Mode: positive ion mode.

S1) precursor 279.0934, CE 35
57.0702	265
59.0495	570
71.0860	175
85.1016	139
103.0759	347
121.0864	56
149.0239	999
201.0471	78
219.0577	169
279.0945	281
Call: Ion formula probably C18H16OP+. Some main peaks are unassigned, so the spectrum may be mixed. The spectrum may be mixed. It comes off at 534 s.

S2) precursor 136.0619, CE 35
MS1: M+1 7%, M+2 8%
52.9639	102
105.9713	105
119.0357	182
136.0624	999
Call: Composition C5H6N5+; not identified further. It comes off at 534 s.

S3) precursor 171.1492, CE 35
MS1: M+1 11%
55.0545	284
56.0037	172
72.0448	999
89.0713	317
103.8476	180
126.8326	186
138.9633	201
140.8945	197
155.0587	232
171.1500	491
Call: Ion formula probably C9H19N2O+. It comes off at 535 s.
Ranked candidates for C9H18N2O [M+H]+: 3-Cyclohexyl-1,1-dimethylurea, CN(C)C(=O)NC1CCCCC1, p=28% | 3-(2-cyclobutylethyl)-1,1-dimethylurea, CN(C)C(=O)NCCC1CCC1, p=3% | other, p=69%
Annotated peaks: 55.0545 C4H7+ | 72.0448 C3H6NO+ (loss of C6H13N) | 89.0713 C3H9N2O+ (loss of C6H10) | 171.1500 precursor

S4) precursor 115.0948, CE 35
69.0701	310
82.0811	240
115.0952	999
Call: Composition C6H12NO+; not identified further. What was isolated is the M+1 isotope of that ion. The spectrum may be mixed. It comes off at 535 s.

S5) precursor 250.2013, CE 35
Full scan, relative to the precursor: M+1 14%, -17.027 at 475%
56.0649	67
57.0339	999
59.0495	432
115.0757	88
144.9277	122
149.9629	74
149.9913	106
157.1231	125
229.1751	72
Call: Likely formula C12H24O4 ([M+NH4]+, ion C12H28NO4+). It comes off at 535 s.
Ranked candidates for C12H24O4 [M+NH4]+: C=CCOCC(C)OCC(C)OCC(C)O, p=25% | 2-[2-(2-prop-2-enoxypropoxy)propoxy]propan-1-ol, C=CCOC(C)COC(C)COC(C)CO, p=10% | other, p=65%
Annotated peaks: 57.0339 C3H5O+ | 59.0495 C3H7O+ | 115.0757 C6H11O2+ | 157.1231 C9H17O2+ (loss of C3H11NO2)

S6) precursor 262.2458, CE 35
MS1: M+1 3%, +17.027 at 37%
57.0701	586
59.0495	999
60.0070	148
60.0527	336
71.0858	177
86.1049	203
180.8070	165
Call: Likely formula C15H32O3 ([M+H]+, ion C15H33O3+). Class: Organooxygen compounds. What was isolated is the M+1 isotope of that ion. It comes off at 536 s.

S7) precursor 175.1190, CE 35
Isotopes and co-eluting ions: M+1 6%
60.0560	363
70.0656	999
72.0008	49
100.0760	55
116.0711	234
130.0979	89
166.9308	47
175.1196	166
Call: Tentatively Arginine, NC(N)=NCCCC(N)C(=O)O (C6H14N4O2, [M+H]+). It comes off at 536 s.
Ranked candidates for C6H14N4O2 [M+H]+: Arginine, NC(N)=NCCCC(N)C(=O)O, p=68% | other, p=32%
Annotated peaks: 70.0656 C4H8N+ | 100.0760 C5H10NO+ (loss of CH5N3O) | 116.0711 C5H10NO2+ (loss of CH5N3) | 130.0979 C5H12N3O+ (loss of CH3NO) | 175.1196 precursor

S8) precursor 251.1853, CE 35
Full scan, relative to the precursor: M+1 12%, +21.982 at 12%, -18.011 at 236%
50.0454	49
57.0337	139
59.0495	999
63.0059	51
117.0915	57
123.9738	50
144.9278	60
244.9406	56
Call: [M+H]+ of C12H26O5; a weak lead is Tetrapropylene glycol, CC(O)COC(C)COC(C)COC(C)CO or something close to it. Class: Organooxygen compounds. It comes off at 536 s.
Ranked candidates for C12H26O5 [M+H]+: Tetrapropylene glycol, CC(O)COC(C)COC(C)COC(C)CO, p=32% | CC(O)COCC(C)OC(C)COCC(C)O, p=7% | 1-[2-[2-(2-hydroxypropoxy)propoxy]propoxy]propan-2-ol, CC(O)COCC(C)OCC(C)OCC(C)O, p=6% | 3-[3-[3-(3-hydroxypropoxy)propoxy]propoxy]propan-1-ol, OCCCOCCCOCCCOCCCO, p=4% | other, p=51%
Annotated peaks: 57.0337 C3H5O+ | 59.0495 C3H7O+ | 117.0915 C6H13O2+

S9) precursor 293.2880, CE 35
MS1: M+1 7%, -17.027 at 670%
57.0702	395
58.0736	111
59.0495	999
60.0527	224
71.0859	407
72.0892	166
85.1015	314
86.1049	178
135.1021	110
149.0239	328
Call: Likely formula C16H34O3 ([M+NH4]+, ion C16H38NO3+). What was isolated is the M+1 isotope of that ion. It comes off at 536 s.

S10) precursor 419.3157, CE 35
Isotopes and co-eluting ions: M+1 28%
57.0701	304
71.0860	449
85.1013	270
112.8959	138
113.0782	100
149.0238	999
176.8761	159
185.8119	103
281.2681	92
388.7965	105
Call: Likely formula C26H42O4 ([M+H]+, ion C26H43O4+). A better scan would help confirm this. It comes off at 537 s.
Ranked candidates for C26H42O4 [M+H]+: Diisononyl phthalate, CC(C)CCCCCCOC(=O)c1ccccc1C(=O)OCCCCCCC(C)C, p=30% | Bis(3,5,5-trimethylhexyl) phthalate, CC(CCOC(=O)c1ccccc1C(=O)OCCC(C)CC(C)(C)C)CC(C)(C)C, p=6% | Dinonyl phthalate, CCCCCCCCCOC(=O)c1ccccc1C(=O)OCCCCCCCCC, p=3% | Octyl decyl phthalate, CCCCCCCCCCOC(=O)c1ccccc1C(=O)OCCCCCCCC, p=3% | other, p=58%
Annotated peaks: 57.0701 C4H9+ | 71.0860 C5H11+ | 85.1013 C6H13+ | 149.0238 C8H5O3+

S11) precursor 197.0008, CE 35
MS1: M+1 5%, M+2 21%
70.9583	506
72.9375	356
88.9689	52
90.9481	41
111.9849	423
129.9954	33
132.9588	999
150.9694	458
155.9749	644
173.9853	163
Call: Reads as inorganic or metal-containing ion. It comes off at 537 s.

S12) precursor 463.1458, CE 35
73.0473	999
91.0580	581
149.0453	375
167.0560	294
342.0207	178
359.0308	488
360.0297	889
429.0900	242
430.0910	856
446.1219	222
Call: Reads as siloxane background ion. It comes off at 538 s.

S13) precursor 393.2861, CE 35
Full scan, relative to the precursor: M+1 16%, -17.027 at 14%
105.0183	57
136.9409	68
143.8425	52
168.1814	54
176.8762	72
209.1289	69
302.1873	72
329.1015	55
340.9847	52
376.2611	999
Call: Ion formula probably C21H37N4O3+. A better scan would help confirm this. It comes off at 538 s.
Annotated peaks: 209.1289 C11H17N2O2+ | 376.2611 C21H34N3O3+ (loss of NH3)

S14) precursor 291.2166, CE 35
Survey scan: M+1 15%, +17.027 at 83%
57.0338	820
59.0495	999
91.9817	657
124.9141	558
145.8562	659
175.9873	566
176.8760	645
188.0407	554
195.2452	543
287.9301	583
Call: Ion formula probably C15H31O5+. Some main peaks are unassigned, so the spectrum may be mixed. It comes off at 538 s.

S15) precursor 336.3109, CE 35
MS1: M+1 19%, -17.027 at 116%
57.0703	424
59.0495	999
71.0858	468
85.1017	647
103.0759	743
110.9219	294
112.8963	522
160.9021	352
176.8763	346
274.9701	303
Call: Ion formula probably C18H42NO4+. A better scan would help confirm this. It comes off at 538 s.
Ranked candidates for C18H38O4 [M+NH4]+: 1-[2-[2-(2-methoxyethoxy)ethoxy]ethoxy]undecane, CCCCCCCCCCCOCCOCCOCCOC, p=26% | other, p=74%
Annotated peaks: 57.0703 C4H9+ | 59.0495 C3H7O+ | 71.0858 C5H11+ | 85.1017 C6H13+ | 103.0759 C5H11O2+

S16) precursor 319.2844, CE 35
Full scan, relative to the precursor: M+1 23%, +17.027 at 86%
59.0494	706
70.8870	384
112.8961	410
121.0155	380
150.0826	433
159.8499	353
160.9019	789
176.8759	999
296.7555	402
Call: Ion formula probably C18H39O4+. Another ion of the same compound would help confirm this. Some main peaks are unassigned, so the spectrum may be mixed. It comes off at 538 s.

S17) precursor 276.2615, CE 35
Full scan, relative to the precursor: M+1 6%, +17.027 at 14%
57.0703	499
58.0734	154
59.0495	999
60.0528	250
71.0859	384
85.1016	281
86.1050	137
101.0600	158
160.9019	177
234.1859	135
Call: Likely formula C16H34O3 ([M+H]+, ion C16H35O3+). What was isolated is the M+1 isotope of that ion. It comes off at 539 s.

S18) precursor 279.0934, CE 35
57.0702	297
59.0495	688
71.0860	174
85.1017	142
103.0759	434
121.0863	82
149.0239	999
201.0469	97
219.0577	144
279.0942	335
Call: Ion formula probably C18H16OP+. The spectrum may be mixed. It comes off at 540 s.

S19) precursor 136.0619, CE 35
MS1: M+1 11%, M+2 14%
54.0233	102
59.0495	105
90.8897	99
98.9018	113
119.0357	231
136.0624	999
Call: Composition C5H6N5+; not identified further. It comes off at 540 s.

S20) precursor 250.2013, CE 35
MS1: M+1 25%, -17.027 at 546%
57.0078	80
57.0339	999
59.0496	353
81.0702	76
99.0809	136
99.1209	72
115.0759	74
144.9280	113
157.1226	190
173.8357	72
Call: Ion formula probably C12H28NO4+. It comes off at 540 s.
Ranked candidates for C12H24O4 [M+NH4]+: C=CCOCC(C)OCC(C)OCC(C)O, p=31% | 2-[2-(2-prop-2-enoxypropoxy)propoxy]propan-1-ol, C=CCOC(C)COC(C)COC(C)CO, p=5% | other, p=64%
Annotated peaks: 57.0339 C3H5O+ | 59.0496 C3H7O+ | 81.0702 C6H9+ | 99.0809 C6H11O+ | 115.0759 C6H11O2+ | 157.1226 C9H17O2+ (loss of C3H11NO2)

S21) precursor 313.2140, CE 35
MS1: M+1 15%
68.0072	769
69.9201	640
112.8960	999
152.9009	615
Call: Composition C16H34KO3+; not identified further. Another ion of the same compound would help confirm this. Some main peaks are unassigned, so the spectrum may be mixed. It comes off at 540 s.

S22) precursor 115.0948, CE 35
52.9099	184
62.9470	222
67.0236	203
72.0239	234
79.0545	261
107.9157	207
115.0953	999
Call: Composition C6H12NO+; not identified further. What was isolated is the M+1 isotope of that ion. The spectrum may be mixed. It comes off at 540 s.

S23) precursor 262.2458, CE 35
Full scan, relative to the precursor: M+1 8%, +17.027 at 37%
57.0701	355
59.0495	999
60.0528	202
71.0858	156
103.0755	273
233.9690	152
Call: Likely formula C15H32O3 ([M+H]+, ion C15H33O3+). Class: Organooxygen compounds. What was isolated is the M+1 isotope of that ion. It comes off at 541 s.

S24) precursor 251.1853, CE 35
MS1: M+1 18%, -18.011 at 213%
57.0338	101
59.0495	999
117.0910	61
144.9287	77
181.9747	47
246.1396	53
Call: [M+H]+ of C12H26O5; a weak lead is Tetrapropylene glycol, CC(O)COC(C)COC(C)COC(C)CO or something close to it. It comes off at 541 s.
Ranked candidates for C12H26O5 [M+H]+: Tetrapropylene glycol, CC(O)COC(C)COC(C)COC(C)CO, p=32% | CC(O)COCC(C)OC(C)COCC(C)O, p=7% | 1-[2-[2-(2-hydroxypropoxy)propoxy]propoxy]propan-2-ol, CC(O)COCC(C)OCC(C)OCC(C)O, p=6% | 3-[3-[3-(3-hydroxypropoxy)propoxy]propoxy]propan-1-ol, OCCCOCCCOCCCOCCCO, p=4% | other, p=51%
Annotated peaks: 57.0338 C3H5O+ | 59.0495 C3H7O+ | 117.0910 C6H13O2+

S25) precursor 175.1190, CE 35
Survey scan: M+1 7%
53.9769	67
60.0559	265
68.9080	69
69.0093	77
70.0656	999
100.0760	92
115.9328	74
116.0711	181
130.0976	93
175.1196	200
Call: Tentatively Arginine, NC(N)=NCCCC(N)C(=O)O (C6H14N4O2, [M+H]+). It comes off at 542 s.
Ranked candidates for C6H14N4O2 [M+H]+: Arginine, NC(N)=NCCCC(N)C(=O)O, p=66% | other, p=34%
Annotated peaks: 69.0093 C2HN2O+ | 70.0656 C4H8N+ | 100.0760 C5H10NO+ (loss of CH5N3O) | 116.0711 C5H10NO2+ (loss of CH5N3) | 130.0976 C5H12N3O+ (loss of CH3NO) | 175.1196 precursor

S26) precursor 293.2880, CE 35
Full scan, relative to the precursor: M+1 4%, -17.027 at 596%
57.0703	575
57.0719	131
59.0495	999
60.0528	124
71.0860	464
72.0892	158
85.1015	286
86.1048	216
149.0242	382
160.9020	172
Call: Likely formula C16H34O3 ([M+NH4]+, ion C16H38NO3+). What was isolated is the M+1 isotope of that ion. It comes off at 542 s.

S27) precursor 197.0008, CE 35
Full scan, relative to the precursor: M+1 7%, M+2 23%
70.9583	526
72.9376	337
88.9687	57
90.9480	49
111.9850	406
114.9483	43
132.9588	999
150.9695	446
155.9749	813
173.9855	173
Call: Reads as inorganic or metal-containing ion. It comes off at 543 s.

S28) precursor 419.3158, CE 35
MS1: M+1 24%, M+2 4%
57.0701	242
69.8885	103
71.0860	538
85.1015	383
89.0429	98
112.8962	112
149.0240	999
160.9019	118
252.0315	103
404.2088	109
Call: Candidate ion formulas, none certain: C26H43O4+ 0.75. The first would be C26H42O4 as [M+H]+. Assuming C26H43O4+: fragments: 149.0240 C8H5O3+, 85.1015 C6H13+, 71.0860 C5H11+, 57.0701 C4H9+. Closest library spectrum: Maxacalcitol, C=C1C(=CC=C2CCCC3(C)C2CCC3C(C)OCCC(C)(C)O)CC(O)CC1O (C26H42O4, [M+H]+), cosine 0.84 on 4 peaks; too weak to name it. It comes off at 543 s.

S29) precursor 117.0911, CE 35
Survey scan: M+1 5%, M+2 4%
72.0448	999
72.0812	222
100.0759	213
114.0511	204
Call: Composition C6H13O2+; not identified further. May be an in-source fragment. Some main peaks are unassigned, so the spectrum may be mixed. It comes off at 543 s.

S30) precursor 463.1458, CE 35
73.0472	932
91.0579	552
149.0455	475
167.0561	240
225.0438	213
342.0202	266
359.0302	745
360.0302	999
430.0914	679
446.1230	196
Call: Reads as siloxane background ion. It comes off at 543 s.

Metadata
Species: Vibrio cholerae
Mass spectrometer: Thermo Fusion Orbitrap
Run details: strain: N16961 background; material: bacterial cells; method: hilic pos; factor: mutanat; sample source: Bacterial origin
Dataset: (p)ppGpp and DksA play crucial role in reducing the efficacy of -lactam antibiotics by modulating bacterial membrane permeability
